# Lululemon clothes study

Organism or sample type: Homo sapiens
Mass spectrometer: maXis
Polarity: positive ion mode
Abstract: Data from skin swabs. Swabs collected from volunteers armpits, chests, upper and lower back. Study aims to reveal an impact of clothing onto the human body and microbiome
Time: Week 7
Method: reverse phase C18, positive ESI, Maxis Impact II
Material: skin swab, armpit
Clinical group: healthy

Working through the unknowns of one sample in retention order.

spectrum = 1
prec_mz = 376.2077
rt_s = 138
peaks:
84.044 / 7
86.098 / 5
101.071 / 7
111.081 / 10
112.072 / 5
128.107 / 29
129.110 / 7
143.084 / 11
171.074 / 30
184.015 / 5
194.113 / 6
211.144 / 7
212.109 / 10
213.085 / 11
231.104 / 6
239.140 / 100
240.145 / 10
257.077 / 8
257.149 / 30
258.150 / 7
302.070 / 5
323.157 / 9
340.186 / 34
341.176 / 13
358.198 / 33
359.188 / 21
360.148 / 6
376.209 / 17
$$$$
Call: Neutral losses: H2O to 358.198, 2 H2O to 340.186. Fragments with one fitting formula: 101.071 C4H9N2O+. No formula scored well. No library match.

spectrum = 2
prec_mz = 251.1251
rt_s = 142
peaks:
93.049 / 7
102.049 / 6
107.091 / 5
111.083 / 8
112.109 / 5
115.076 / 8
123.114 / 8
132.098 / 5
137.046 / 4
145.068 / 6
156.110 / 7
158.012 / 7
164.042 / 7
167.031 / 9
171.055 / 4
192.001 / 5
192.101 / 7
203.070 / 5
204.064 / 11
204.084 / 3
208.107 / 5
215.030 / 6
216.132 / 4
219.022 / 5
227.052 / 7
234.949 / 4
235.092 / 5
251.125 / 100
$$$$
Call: Tentative composition C12H20NaO4+. A better scan would help confirm this.

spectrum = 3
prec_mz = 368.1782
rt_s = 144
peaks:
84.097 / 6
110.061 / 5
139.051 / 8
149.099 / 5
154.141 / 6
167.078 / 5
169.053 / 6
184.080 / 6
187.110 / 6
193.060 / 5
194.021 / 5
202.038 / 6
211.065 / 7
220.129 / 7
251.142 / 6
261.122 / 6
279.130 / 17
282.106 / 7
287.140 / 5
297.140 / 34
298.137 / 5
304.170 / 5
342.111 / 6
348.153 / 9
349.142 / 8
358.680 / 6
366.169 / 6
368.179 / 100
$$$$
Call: Tentative composition C15H27N3NaO6+. This ion alone may not settle the call.

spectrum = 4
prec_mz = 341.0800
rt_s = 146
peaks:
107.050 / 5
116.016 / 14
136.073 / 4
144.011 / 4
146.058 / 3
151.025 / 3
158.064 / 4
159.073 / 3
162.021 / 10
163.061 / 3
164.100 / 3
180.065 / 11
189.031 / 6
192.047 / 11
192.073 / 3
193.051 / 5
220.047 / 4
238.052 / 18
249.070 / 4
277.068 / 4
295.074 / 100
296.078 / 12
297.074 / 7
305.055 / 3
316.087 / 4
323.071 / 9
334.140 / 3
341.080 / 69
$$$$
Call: Neutral losses: CH2O2 to 295.074. Tentative composition C14H17N2O6S+.

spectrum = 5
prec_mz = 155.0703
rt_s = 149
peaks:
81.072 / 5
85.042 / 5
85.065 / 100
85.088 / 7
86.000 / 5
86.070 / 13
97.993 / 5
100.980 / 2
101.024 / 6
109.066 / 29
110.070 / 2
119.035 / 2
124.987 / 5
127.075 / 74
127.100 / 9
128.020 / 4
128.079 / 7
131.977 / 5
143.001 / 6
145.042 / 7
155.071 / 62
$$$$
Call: Neutral losses: CO to 127.075, CH2O2 to 109.066. Composition C8H11O3+; not identified further. A better scan would help confirm this.

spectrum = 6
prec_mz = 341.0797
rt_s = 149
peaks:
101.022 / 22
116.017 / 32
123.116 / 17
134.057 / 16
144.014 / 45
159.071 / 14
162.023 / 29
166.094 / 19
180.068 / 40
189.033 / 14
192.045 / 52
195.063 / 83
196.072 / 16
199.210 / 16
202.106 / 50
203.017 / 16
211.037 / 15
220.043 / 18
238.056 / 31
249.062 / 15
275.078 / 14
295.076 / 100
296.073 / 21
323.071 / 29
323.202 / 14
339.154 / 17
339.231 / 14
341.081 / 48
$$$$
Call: Neutral losses: H2O to 323.071, CH2O2 to 295.076. Ranked ion formulas (unconfirmed): C14H17N2O6S+, score 0.78. The first would be C14H16N2O6S as [M+H]+. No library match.

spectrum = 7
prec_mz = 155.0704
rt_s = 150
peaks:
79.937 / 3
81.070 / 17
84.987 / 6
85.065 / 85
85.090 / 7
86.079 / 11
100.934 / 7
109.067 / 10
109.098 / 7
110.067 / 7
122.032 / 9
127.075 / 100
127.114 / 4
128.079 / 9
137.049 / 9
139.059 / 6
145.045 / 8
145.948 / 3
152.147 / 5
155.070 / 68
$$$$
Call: Neutral losses: CO to 127.075, C2H2O3 to 81.070. Composition C8H11O3+; not identified further. A better scan would help confirm this.

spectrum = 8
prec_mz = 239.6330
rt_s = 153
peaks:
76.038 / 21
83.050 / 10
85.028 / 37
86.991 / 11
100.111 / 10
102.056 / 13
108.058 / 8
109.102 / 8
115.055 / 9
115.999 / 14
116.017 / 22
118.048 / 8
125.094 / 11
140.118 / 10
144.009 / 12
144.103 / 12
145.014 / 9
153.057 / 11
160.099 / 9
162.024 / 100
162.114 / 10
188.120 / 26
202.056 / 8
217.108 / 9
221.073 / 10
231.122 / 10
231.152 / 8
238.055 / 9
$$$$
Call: No formula scored well. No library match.
